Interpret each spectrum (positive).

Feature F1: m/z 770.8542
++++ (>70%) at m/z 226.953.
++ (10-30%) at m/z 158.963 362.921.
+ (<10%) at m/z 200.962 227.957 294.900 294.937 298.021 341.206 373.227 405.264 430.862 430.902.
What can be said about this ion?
Likely salt cluster ion: C11H7O18F6Na10+. Confidence 0.90. Observed at 10.0 min.

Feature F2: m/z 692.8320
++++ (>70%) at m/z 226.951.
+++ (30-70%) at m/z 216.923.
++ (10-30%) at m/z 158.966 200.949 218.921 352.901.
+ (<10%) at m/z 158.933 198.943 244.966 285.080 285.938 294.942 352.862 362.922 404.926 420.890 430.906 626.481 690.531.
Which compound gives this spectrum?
Reads as inorganic or metal-containing ion. Confidence 0.80. Observed at 10.0 min.

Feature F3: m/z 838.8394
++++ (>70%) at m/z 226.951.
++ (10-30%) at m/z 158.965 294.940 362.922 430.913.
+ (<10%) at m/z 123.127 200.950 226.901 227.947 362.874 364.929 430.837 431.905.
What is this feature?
Likely salt cluster ion: C12H8O20F6Na11+. Confidence 0.89. Observed at 10.1 min.

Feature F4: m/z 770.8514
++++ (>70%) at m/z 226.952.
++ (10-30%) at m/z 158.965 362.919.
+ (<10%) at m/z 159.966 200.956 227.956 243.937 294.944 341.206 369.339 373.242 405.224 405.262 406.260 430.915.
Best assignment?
Likely salt cluster ion: C11H7O18F6Na10+. This scan alone may not settle the call. Confidence 0.88. Observed at 10.1 min.

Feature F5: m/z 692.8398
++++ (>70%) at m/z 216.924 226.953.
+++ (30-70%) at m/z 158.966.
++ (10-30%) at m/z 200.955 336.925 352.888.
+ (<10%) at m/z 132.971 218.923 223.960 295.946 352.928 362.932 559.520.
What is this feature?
Reads as inorganic or metal-containing ion. Confidence 0.80. Observed at 10.1 min.

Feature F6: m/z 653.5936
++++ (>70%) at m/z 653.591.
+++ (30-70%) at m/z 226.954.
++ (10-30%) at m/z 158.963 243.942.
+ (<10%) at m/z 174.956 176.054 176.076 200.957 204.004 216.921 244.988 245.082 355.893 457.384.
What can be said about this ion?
Reads as inorganic or metal-containing ion. Confidence 0.80. Observed at 10.1 min.

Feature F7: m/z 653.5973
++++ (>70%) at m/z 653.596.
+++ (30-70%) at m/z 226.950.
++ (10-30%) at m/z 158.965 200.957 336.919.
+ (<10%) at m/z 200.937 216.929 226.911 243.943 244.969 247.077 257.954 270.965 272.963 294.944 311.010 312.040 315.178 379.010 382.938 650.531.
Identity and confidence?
Reads as inorganic or metal-containing ion. This scan alone may not settle the call. Confidence 0.78. Observed at 10.1 min.

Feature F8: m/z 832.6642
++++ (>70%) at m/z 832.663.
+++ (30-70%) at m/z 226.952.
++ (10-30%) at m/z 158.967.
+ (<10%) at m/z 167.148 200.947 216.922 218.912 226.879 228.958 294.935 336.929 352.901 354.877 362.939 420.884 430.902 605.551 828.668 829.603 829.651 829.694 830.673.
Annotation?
Ion formula C48H91NNaO8+; adduct and structure open. Another ion of the same compound would help confirm this. Observed at 10.2 min.

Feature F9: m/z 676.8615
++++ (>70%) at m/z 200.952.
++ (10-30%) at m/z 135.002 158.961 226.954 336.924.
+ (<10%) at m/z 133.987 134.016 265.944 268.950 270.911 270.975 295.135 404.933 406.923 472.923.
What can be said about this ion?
Reads as inorganic or metal-containing ion. Confidence 0.80. Observed at 10.2 min.

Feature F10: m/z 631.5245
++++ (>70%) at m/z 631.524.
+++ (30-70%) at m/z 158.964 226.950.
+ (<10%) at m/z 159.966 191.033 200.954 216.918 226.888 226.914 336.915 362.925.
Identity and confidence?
Reads as inorganic or metal-containing ion. This scan alone may not settle the call. Confidence 0.78. Observed at 10.2 min.

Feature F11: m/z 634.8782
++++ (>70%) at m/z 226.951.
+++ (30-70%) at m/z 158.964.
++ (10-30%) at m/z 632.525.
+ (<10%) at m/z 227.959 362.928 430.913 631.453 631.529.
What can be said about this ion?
Reads as inorganic or metal-containing ion. Confidence 0.80. Observed at 10.3 min.

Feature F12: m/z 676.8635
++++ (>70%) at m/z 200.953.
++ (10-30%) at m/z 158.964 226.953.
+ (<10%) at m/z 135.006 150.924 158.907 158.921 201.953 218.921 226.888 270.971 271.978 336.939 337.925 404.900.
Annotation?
Reads as inorganic or metal-containing ion. Confidence 0.80. Observed at 10.3 min.

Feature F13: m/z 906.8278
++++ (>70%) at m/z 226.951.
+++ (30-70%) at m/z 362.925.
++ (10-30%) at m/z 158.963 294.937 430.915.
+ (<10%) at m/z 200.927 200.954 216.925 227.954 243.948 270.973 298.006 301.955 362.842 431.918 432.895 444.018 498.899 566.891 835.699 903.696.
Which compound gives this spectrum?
Likely salt cluster ion: C13H13O26Na14+. Confidence 0.90. Observed at 10.4 min.

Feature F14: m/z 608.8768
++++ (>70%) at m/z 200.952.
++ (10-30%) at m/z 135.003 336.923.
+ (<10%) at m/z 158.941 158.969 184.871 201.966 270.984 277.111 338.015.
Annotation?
Reads as inorganic or metal-containing ion. Confidence 0.80. Observed at 10.5 min.

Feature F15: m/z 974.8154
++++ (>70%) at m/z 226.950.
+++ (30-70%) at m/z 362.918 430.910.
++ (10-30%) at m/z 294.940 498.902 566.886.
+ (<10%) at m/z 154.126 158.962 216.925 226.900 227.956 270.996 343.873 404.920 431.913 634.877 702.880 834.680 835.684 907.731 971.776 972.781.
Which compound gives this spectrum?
Likely salt cluster ion: C14H14O28Na15+. Confidence 0.67. Observed at 10.5 min.

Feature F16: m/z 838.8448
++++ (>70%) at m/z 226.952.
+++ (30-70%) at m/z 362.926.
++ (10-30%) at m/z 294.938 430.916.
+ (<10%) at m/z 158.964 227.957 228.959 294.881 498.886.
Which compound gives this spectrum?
Likely salt cluster ion: C12H8O20F6Na11+. Confidence 0.89. Observed at 10.6 min.

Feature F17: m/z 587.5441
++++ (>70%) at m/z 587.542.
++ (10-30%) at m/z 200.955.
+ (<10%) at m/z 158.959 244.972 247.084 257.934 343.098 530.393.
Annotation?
Reads as inorganic or metal-containing ion. This scan alone may not settle the call. Confidence 0.78. Observed at 10.6 min.

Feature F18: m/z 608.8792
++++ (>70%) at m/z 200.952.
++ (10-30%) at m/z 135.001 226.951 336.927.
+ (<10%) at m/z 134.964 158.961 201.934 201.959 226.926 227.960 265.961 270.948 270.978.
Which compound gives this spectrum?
Reads as inorganic or metal-containing ion. Confidence 0.80. Observed at 10.7 min.

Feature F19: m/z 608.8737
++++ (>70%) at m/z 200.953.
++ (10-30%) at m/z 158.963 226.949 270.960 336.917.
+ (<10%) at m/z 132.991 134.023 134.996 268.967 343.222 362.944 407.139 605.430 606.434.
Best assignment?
Reads as inorganic or metal-containing ion. Confidence 0.80. Observed at 10.8 min.

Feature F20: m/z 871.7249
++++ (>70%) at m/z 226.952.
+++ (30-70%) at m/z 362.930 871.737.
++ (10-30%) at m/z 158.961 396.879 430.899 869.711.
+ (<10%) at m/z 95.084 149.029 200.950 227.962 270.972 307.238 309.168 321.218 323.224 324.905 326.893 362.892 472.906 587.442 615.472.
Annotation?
Best ion formula, uncertain: C53H100NaO7+. This scan alone may not settle the call. Some main peaks are unassigned, so the spectrum may be mixed. Observed at 10.9 min.

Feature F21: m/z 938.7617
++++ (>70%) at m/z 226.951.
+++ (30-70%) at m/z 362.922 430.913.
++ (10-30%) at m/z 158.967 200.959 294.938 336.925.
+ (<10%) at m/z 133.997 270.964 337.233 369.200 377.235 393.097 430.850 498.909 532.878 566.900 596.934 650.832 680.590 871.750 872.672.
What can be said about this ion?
Likely salt cluster ion: C10H17O27P2Na10K2+. This scan alone may not settle the call. Confidence 0.69. Observed at 10.9 min.

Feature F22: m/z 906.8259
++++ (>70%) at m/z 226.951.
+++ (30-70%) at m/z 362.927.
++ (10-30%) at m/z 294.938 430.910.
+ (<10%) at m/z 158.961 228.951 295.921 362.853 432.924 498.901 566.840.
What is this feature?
Likely salt cluster ion: C13H13O26Na14+. Confidence 0.90. Observed at 10.9 min.

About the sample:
Source given for the study: animalia
Mass spectrometer: maXis
Preparation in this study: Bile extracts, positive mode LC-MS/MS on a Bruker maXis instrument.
Method: positive mode LC-MS/MS, maXis
Material: bile
Study: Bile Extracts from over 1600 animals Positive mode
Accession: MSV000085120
